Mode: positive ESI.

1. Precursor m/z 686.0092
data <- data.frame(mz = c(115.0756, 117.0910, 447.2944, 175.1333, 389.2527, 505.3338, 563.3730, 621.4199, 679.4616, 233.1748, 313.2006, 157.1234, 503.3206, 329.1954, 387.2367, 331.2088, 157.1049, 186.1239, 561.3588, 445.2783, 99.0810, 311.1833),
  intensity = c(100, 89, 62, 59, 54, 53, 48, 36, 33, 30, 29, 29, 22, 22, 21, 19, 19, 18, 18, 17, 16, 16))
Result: Unknown. RT 9.1 min.

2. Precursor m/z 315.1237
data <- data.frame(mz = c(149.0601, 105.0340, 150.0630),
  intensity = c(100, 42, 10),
  ann = c("C9H9O2+", "C7H5O+", NA))
Result: Likely Diethylene glycol dibenzoate, O=C(OCCOCCOC(=O)c1ccccc1)c1ccccc1 or a close isomer (C18H18O5, [M+H]+). Estimated probability 0.89. RT 9.2 min.
Chance of each structure for C18H18O5 [M+H]+: 0.42 Diethylene glycol dibenzoate, O=C(OCCOCCOC(=O)c1ccccc1)c1ccccc1; 0.58 other

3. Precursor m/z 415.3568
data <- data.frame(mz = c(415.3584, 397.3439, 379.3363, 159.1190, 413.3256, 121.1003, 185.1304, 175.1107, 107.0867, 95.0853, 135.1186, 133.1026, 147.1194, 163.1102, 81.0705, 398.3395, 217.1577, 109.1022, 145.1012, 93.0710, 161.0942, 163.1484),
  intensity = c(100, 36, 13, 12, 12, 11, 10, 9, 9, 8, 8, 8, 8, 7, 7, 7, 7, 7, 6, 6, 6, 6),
  ann = c("C28H47O2+ precursor", "C28H45O+ loss of H2O", "C28H43+ loss of 2 H2O", "C12H15+", NA, "C9H13+", NA, "C12H15O+", "C8H11+", "C7H11+", "C10H15+", "C10H13+", NA, "C11H15O+", "C6H9+", NA, "C15H21O+", "C8H13+", "C11H13+", "C7H9+", NA, "C12H19+"))
Result: Best ion formula, uncertain: C28H47O2+. Estimated probability 0.83. RT 9.2 min.
Chance of each structure for C28H46O2 [M+H]+: 0.13 C=C(CCC(C)C1CCC2C3C(O)C(O)C4=CCCCC4(C)C3CCC12C)C(C)C; 0.12 CC(C)CCCC(C)C1CC(=O)C2=C3C(C)CC4CC(O)CCC4(C)C3CCC21C; 0.10 CC(C)CCCC(C)C1CCC2C3C(C=O)C=C4CC(O)CCC4(C)C3CCC12C; 0.65 other

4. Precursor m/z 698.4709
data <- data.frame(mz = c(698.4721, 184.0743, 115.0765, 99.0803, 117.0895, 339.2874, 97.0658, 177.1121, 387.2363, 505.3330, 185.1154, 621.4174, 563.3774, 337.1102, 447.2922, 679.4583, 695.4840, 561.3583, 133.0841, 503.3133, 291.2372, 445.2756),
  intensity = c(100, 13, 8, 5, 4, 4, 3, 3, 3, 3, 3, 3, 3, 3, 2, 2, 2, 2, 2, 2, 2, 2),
  ann = c("C38H69NO8P+ precursor", NA, "C6H11O2+", "C6H11O+", "C6H13O2+", "C21H39O3+", "C6H9O+", NA, NA, "C26H50O7P+", "C10H17O3+", NA, "C29H56O8P+", NA, NA, NA, NA, "C29H54O8P+", NA, "C26H48O7P+", NA, NA))
Result: Probably PC 30:4, C38H68NO8P, as [M+H]+. Estimated probability 0.73. RT 9.2 min.

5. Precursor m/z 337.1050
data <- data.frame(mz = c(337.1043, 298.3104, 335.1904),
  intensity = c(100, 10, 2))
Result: Best ion formula, uncertain: C18H18NaO5+. This scan alone may not settle the call. RT 9.0 min.

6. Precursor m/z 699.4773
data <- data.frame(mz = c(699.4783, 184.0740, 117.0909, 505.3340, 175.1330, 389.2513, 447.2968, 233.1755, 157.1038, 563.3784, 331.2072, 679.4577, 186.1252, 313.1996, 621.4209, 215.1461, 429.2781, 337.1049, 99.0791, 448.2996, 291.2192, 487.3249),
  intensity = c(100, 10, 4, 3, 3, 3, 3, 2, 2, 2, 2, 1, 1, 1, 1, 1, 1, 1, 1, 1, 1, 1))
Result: Best ion formula, uncertain: C38H69NO8P+. The selected precursor is its M+1 isotope peak. Estimated probability 0.52. RT 9.0 min.

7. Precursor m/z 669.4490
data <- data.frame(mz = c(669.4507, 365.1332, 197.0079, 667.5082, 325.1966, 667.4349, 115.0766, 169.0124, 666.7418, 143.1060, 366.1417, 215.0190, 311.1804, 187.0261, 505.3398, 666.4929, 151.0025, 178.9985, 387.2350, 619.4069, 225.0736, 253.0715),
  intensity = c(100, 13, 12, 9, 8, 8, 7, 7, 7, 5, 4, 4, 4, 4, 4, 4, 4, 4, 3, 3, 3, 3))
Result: Best ion formula, uncertain: C35H67NaO8P+. Another ion of the same compound would help confirm this. RT 9.0 min.

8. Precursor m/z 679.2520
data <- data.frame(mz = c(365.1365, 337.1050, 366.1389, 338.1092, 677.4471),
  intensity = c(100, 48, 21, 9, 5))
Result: Tentative formulas, best first: C40H39O10+ (score 0.10, explains 94%). RT 9.2 min.

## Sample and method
Sample origin: Homo sapiens
Mass spectrometer: maXis
Preparation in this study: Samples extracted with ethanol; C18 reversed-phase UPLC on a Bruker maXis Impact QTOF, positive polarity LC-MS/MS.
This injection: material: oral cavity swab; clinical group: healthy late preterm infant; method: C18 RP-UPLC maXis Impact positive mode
